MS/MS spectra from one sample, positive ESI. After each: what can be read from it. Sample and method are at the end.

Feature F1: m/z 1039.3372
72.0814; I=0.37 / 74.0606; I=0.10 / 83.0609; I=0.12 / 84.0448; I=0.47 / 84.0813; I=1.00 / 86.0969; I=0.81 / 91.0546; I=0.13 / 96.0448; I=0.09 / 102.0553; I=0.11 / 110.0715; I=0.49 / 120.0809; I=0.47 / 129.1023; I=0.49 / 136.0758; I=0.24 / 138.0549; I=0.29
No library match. Formula: undetermined. By mass alone: 120.0809 C8H10N+, 110.0715 C5H8N3+, 102.0553 C4H8NO2+, 96.0448 C5H6NO+, 91.0546 C7H7+, 86.0969 C5H12N+, 84.0813 C5H10N+, 84.0448 C4H6NO+, 83.0609 C4H7N2+, 74.0606 C3H8NO+, 72.0814 C4H10N+. Elutes at 359 s.

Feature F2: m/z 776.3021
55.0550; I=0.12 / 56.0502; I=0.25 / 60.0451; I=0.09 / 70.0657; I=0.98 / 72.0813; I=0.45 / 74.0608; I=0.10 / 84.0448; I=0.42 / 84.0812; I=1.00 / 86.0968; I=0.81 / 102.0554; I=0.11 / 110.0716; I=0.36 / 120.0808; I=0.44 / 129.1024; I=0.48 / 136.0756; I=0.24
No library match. Formula: undetermined. By mass alone: 120.0808 C8H10N+, 110.0716 C5H8N3+, 102.0554 C4H8NO2+, 86.0968 C5H12N+, 84.0812 C5H10N+, 84.0448 C4H6NO+, 74.0608 C3H8NO+, 72.0813 C4H10N+, 70.0657 C4H8N+, 60.0451 C2H6NO+, 56.0502 C3H6N+, 55.0550 C4H7+. Elutes at 364 s.

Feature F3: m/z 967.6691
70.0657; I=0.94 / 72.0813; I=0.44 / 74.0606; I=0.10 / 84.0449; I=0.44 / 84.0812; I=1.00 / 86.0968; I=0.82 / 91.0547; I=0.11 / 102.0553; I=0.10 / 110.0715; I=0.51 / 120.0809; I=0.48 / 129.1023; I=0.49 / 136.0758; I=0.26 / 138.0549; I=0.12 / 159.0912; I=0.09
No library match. Formula: undetermined. By mass alone: 120.0809 C8H10N+, 110.0715 C5H8N3+, 102.0553 C4H8NO2+, 91.0547 C7H7+, 86.0968 C5H12N+, 84.0812 C5H10N+, 84.0449 C4H6NO+, 74.0606 C3H8NO+, 72.0813 C4H10N+, 70.0657 C4H8N+. Elutes at 363 s.

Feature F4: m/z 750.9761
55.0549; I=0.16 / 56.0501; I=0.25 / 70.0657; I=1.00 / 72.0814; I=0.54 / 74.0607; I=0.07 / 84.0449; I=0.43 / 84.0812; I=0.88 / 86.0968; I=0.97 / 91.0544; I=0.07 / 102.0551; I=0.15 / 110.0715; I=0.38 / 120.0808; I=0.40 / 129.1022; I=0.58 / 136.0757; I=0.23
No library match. Formula: undetermined. By mass alone: 120.0808 C8H10N+, 110.0715 C5H8N3+, 102.0551 C4H8NO2+, 91.0544 C7H7+, 86.0968 C5H12N+, 84.0812 C5H10N+, 84.0449 C4H6NO+, 74.0607 C3H8NO+, 72.0814 C4H10N+, 70.0657 C4H8N+, 56.0501 C3H6N+, 55.0549 C4H7+. Elutes at 368 s.

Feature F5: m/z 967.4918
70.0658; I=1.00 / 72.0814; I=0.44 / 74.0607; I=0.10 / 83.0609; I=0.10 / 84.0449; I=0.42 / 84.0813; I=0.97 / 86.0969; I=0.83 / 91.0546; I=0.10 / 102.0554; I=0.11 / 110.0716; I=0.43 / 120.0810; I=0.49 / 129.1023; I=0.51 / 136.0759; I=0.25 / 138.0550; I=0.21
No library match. Formula: undetermined. By mass alone: 120.0810 C8H10N+, 110.0716 C5H8N3+, 102.0554 C4H8NO2+, 91.0546 C7H7+, 86.0969 C5H12N+, 84.0813 C5H10N+, 84.0449 C4H6NO+, 83.0609 C4H7N2+, 74.0607 C3H8NO+, 72.0814 C4H10N+, 70.0658 C4H8N+. Elutes at 357 s.

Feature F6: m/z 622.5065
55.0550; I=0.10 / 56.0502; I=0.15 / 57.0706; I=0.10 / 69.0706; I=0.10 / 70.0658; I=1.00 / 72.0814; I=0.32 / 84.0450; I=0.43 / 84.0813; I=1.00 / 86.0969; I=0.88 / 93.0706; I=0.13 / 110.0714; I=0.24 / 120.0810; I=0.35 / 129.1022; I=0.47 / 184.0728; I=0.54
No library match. Formula: undetermined. By mass alone: 120.0810 C8H10N+, 110.0714 C5H8N3+, 93.0706 C7H9+, 86.0969 C5H12N+, 84.0813 C5H10N+, 84.0450 C4H6NO+, 72.0814 C4H10N+, 70.0658 C4H8N+, 69.0706 C5H9+, 57.0706 C4H9+, 56.0502 C3H6N+, 55.0550 C4H7+. Elutes at 357 s.

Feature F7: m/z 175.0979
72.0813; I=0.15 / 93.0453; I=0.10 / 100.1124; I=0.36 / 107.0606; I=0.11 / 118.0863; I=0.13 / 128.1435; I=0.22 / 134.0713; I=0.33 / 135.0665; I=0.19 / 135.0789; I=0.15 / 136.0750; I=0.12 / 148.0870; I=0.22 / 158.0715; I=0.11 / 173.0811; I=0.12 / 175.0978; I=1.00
Composition C9H11N4+; not identified further. Elutes at 335 s.
Annotated peaks: 93.0453 C5H5N2+ (C4H6N2 lost); 107.0606 C6H7N2+ (C3H4N2 lost); 134.0713 C7H8N3+ (C2H3N lost); 135.0665 C6H7N4+ (C3H4 lost); 135.0789 C7H9N3+•; 136.0750 C6H8N4+•; 148.0870 C8H10N3+ (HCN lost); 158.0715 C9H8N3+ (NH3 lost); 175.0978 C9H11N4+ precursor

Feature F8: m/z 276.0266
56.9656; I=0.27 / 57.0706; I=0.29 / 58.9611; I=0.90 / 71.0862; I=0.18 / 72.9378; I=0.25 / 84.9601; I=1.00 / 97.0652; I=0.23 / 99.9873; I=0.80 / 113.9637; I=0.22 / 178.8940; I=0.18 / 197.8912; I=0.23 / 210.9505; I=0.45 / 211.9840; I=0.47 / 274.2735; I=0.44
Likely inorganic or metal-containing ion. Elutes at 356 s.

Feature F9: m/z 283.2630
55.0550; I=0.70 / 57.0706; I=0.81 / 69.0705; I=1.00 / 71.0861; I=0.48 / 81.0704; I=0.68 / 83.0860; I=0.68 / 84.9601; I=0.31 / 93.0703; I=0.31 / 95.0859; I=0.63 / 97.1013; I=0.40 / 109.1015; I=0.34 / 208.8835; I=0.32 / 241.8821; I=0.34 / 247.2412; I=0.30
Likely formula C18H34O2 ([M+H]+, ion C18H35O2+). Elutes at 441 s.
Annotated peaks: 55.0550 C4H7+; 57.0706 C4H9+; 69.0705 C5H9+; 71.0861 C5H11+; 81.0704 C6H9+; 83.0860 C6H11+; 93.0703 C7H9+; 95.0859 C7H11+; 97.1013 C7H13+; 109.1015 C8H13+

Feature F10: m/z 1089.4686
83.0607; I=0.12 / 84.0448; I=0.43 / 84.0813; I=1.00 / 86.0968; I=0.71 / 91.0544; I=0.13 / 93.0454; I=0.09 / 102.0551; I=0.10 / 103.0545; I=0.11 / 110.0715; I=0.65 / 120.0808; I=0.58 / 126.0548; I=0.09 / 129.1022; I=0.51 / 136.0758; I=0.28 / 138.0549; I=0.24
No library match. Formula: undetermined. By mass alone: 120.0808 C8H10N+, 110.0715 C5H8N3+, 103.0545 C8H7+, 102.0551 C4H8NO2+, 93.0454 C5H5N2+, 91.0544 C7H7+, 86.0968 C5H12N+, 84.0813 C5H10N+, 84.0448 C4H6NO+, 83.0607 C4H7N2+. Elutes at 367 s.

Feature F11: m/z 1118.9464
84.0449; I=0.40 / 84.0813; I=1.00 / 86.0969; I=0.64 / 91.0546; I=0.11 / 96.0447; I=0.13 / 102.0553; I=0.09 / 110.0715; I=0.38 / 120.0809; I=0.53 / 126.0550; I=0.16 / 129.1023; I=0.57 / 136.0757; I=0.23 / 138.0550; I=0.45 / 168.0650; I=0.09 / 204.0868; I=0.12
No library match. Formula: undetermined. By mass alone: 120.0809 C8H10N+, 110.0715 C5H8N3+, 102.0553 C4H8NO2+, 96.0447 C5H6NO+, 91.0546 C7H7+, 86.0969 C5H12N+, 84.0813 C5H10N+, 84.0449 C4H6NO+. Elutes at 353 s.

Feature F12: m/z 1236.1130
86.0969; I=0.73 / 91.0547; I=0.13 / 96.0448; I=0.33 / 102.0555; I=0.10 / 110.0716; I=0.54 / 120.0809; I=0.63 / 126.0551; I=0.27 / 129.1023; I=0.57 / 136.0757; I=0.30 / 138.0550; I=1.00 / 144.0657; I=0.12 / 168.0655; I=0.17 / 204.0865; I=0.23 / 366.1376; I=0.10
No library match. Formula: undetermined. By mass alone: 144.0657 C6H10NO3+, 120.0809 C8H10N+, 110.0716 C5H8N3+, 102.0555 C4H8NO2+, 96.0448 C5H6NO+, 91.0547 C7H7+, 86.0969 C5H12N+. Elutes at 353 s.

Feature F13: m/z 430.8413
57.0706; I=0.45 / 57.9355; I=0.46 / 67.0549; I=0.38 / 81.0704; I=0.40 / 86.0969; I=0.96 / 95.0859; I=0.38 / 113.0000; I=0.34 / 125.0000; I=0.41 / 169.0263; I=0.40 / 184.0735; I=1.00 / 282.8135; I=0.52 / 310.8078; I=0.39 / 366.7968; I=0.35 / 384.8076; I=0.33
Likely inorganic or metal-containing ion. This scan alone may not settle the call. Elutes at 348 s.

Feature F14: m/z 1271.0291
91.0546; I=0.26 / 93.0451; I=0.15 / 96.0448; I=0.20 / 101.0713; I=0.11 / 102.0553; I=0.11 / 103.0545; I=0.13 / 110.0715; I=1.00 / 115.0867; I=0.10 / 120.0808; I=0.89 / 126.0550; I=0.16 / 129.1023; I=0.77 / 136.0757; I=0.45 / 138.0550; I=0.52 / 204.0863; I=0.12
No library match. Formula: undetermined. By mass alone: 120.0808 C8H10N+, 115.0867 C5H11N2O+, 110.0715 C5H8N3+, 103.0545 C8H7+, 102.0553 C4H8NO2+, 101.0713 C4H9N2O+, 96.0448 C5H6NO+, 93.0451 C5H5N2+, 91.0546 C7H7+. Elutes at 363 s.

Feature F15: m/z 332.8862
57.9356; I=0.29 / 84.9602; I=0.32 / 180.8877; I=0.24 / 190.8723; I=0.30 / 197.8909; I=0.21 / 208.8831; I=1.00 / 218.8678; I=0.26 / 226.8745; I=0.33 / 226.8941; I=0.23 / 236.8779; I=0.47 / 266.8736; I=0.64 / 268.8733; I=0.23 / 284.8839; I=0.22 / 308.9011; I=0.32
Likely inorganic or metal-containing ion. Elutes at 387 s.

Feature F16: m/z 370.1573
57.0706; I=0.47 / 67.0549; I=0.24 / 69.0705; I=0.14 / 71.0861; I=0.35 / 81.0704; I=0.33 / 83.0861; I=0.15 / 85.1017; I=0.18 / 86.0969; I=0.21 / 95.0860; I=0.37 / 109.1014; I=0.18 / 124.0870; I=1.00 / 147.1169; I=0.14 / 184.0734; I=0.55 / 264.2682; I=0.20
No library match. Formula: undetermined. By mass alone: 147.1169 C11H15+, 124.0870 C6H10N3+, 109.1014 C8H13+, 95.0860 C7H11+, 86.0969 C5H12N+, 85.1017 C6H13+, 83.0861 C6H11+, 81.0704 C6H9+, 71.0861 C5H11+, 69.0705 C5H9+, 67.0549 C5H7+, 57.0706 C4H9+. Elutes at 342 s.

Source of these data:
Species: Mus musculus
Instrument: Q Exactive
Sample: latitude and longitude as deposited: 35.19 N, 97.44 W; extract: methanol-water (1:1); material: heart slices; method: C8 column, positive mode, Q Exactive
Dataset: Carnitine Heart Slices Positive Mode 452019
